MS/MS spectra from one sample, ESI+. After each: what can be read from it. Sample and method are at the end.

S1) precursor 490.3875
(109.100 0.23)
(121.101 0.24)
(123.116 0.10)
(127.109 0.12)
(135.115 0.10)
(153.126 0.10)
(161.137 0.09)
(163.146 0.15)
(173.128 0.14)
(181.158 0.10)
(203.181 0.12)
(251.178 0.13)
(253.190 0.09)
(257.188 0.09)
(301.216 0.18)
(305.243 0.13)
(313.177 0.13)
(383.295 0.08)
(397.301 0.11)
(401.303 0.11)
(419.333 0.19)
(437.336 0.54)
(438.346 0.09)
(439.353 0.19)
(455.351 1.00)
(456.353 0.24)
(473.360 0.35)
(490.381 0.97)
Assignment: Precursor loses NH3 to 473.360. Low-mass fragments fit 173.128 C8H17N2O2+, 123.116 C9H15+, 109.100 C8H13+. Observed at 5.7 min.

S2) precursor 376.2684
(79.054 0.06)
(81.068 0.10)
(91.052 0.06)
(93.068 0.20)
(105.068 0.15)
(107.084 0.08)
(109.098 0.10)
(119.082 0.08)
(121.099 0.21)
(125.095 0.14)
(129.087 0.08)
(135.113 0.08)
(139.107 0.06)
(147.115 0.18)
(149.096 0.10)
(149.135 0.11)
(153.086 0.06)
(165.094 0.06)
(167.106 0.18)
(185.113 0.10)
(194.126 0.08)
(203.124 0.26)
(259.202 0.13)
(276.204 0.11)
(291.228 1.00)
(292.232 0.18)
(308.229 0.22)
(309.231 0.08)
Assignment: Tentative composition C19H38NO6+. This scan alone may not settle the call. Some main peaks are unassigned, so the spectrum may be mixed. Observed at 5.7 min.

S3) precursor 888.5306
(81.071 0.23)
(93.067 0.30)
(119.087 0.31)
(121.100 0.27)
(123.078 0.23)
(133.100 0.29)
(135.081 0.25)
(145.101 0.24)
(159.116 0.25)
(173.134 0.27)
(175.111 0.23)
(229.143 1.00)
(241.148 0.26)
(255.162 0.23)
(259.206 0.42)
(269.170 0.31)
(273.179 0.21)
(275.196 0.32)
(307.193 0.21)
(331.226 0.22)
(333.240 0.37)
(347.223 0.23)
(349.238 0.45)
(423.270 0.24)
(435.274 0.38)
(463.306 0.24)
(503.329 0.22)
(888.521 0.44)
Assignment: Main product ions: 333.240 C21H33O3+, 229.143 C12H21O4+, 133.100 C10H13+. Tentative composition C45H78NO16+. Observed at 5.9 min.

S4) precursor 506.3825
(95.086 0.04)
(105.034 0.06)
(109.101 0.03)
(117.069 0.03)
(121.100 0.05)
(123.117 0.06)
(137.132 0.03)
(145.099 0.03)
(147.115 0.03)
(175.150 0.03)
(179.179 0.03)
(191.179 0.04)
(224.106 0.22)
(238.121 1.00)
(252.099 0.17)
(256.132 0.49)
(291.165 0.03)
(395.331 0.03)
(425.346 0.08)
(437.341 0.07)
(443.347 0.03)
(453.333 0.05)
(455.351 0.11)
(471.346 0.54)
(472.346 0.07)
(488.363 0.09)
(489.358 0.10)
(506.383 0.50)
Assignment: Peaks explained: 471.346 C30H47O4+, 453.333 C30H45O3+, 256.132 C16H18NO2+, 238.121 C16H16NO+, 224.106 C15H14NO+, 123.117 C9H15+. Tentative composition C30H52NO5+. Estimated probability 0.58. Observed at 5.9 min.

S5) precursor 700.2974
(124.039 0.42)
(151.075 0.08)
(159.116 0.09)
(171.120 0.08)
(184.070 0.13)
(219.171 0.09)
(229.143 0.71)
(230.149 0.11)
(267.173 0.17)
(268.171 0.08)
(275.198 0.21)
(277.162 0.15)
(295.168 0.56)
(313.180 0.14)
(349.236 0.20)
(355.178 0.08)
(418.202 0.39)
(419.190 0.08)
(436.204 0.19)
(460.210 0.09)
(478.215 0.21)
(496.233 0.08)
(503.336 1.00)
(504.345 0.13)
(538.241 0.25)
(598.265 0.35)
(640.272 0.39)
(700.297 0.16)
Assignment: Main product ions: 295.168 C20H23O2+, 229.143 C12H21O4+, 124.039 C6H6NO2+. [M+H]+ of C36H45NO13; a weak lead is Jatrophane 1, C=C1C(OC(C)=O)CC(OC(=O)c2cccnc2)C(C)(C)C=CC(C)C(=O)C2(OC(C)=O)CC(C)(OC(C)=O)C(OC(C)=O)C2C1OC(C)=O or something close to it. Estimated probability 0.57. Observed at 6.0 min.
Possible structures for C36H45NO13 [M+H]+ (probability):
  Jatrophane 1, C=C1C(OC(C)=O)CC(OC(=O)c2cccnc2)C(C)(C)C=CC(C)C(=O)C2(OC(C)=O)CC(C)(OC(C)=O)C(OC(C)=O)C2C1OC(C)=O 0.40
  not listed 0.60

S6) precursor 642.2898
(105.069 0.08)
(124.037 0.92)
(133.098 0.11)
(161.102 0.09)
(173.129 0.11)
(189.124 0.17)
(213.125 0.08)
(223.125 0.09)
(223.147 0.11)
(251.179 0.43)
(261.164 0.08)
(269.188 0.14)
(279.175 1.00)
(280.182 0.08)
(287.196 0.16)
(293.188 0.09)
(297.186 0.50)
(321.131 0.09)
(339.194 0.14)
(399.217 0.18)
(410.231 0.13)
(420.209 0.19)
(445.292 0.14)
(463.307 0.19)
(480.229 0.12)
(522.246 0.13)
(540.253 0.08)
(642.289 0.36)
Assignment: Low-mass fragments fit 105.069 C8H9+. Observed at 6.1 min.

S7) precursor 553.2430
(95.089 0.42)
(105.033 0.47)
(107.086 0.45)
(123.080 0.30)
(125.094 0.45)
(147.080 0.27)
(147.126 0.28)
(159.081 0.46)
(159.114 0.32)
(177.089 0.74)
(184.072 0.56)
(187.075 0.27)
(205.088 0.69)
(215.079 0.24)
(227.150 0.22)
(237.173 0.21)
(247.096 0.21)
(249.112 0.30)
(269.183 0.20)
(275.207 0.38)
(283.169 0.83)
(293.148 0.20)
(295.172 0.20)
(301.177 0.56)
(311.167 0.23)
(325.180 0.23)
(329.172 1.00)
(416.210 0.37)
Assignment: Low-mass fragments fit 123.080 C8H11O+. Observed at 6.2 min.

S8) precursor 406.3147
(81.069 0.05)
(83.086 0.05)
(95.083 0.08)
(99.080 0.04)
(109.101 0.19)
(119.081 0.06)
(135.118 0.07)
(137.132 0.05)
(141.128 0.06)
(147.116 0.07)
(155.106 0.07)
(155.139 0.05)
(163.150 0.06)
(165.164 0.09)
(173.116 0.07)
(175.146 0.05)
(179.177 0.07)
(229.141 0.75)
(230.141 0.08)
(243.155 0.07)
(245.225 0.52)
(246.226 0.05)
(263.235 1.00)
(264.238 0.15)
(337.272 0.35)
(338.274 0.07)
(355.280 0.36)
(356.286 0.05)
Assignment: Ranked ion formulas (unconfirmed): C21H44NO6+, score 0.33. Low-mass fragments fit 155.106 C9H15O2+, 147.116 C11H15+, 109.101 C8H13+. Observed at 6.3 min.

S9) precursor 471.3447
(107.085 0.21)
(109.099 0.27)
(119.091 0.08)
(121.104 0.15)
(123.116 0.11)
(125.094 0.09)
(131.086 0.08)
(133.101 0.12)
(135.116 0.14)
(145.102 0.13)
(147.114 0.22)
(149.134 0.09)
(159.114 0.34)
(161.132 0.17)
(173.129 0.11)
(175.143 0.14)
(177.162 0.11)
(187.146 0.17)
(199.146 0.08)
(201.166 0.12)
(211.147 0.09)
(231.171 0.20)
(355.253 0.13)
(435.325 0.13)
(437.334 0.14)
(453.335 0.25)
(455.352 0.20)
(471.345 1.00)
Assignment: Fragments: 453.335 C30H45O3+, 135.116 C10H15+, 133.101 C10H13+, 107.085 C8H11+. Tentative composition C30H47O4+. Observed at 6.4 min.

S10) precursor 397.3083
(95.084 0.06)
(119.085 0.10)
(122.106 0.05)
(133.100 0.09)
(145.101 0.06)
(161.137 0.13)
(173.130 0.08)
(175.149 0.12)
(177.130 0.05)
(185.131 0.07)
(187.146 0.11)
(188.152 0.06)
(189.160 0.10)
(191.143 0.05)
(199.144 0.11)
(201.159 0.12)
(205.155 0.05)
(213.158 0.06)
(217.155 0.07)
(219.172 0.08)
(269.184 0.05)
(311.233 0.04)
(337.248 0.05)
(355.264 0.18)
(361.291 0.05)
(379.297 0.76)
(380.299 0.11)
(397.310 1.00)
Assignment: Ranked ion formulas (unconfirmed): C27H41O2+, score 0.84. If C27H41O2+: main product ions: 379.297 C27H39O+, 187.146 C14H19+, 119.085 C9H11+. Precursor loses H2O to 379.297. Observed at 6.4 min.

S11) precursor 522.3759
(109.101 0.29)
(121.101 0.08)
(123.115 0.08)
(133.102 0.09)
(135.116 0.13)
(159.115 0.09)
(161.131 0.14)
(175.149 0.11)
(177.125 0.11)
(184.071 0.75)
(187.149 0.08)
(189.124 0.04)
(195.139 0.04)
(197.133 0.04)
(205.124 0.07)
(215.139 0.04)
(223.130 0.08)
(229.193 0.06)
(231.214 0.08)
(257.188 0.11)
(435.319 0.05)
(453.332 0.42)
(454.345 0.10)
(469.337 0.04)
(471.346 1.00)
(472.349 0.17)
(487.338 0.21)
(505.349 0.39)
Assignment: Low-mass fragments fit 135.116 C10H15+, 123.115 C9H15+, 109.101 C8H13+. Observed at 6.5 min.

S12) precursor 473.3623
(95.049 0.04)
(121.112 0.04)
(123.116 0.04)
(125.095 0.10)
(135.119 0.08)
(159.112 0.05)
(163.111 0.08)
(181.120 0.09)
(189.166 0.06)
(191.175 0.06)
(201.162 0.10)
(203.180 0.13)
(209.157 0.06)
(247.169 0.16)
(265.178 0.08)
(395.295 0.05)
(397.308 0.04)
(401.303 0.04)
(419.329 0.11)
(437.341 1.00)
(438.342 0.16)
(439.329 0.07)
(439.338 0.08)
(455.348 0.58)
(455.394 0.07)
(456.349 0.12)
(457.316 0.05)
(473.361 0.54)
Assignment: The ion is C30H49O4+. This scan alone may not settle the call. Observed at 6.6 min.

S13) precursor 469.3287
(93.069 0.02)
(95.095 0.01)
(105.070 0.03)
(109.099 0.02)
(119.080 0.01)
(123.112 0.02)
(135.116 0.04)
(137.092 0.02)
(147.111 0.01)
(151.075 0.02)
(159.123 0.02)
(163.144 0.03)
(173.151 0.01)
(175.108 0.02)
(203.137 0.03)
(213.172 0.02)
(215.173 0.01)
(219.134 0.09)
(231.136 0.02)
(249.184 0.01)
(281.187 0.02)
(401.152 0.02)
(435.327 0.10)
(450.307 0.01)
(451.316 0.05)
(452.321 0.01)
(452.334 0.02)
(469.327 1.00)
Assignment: Tentative composition C30H45O4+. Possibly formed in the source. Observed at 6.6 min.

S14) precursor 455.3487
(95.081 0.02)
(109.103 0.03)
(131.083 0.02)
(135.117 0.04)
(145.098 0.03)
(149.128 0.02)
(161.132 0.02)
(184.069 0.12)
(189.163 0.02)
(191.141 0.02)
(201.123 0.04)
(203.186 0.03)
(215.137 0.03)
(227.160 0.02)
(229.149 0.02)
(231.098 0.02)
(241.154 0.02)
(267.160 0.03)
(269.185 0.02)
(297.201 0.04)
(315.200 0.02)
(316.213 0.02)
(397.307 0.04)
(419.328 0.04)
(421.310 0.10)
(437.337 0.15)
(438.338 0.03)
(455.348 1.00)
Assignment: Tentative composition C30H47O3+. This scan alone may not settle the call. Observed at 6.7 min.

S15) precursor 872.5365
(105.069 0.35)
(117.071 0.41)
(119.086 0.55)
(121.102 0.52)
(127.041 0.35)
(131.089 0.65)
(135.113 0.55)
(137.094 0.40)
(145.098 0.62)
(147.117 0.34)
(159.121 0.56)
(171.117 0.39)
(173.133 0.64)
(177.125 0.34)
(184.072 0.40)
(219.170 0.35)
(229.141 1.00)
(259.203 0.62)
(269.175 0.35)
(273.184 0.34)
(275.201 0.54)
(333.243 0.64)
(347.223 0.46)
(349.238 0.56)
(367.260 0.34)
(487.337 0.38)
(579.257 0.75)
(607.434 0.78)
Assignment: Low-mass fragments fit 147.117 C11H15+, 105.069 C8H9+. Observed at 6.8 min.

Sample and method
Organism or sample type: Euphorbia acanthothamnos
Instrument: maXis
Preparation in this study: Frozen whole plants ground, extracted with ethyl acetate then acetonitrile under sonication, redissolved at 10 mg/ml in methanol/acetonitrile 3:7 with ammonium formate; qTOF maXis II, ESI positive, reverse phase C18.
Setting: botanical garden greenhouse
Material: whole plant, pooled specimens
Method: LC-MS/MS reverse phase C18, ESI positive, qTOF maXis II
Extract: ethyl acetate then acetonitrile
Dataset: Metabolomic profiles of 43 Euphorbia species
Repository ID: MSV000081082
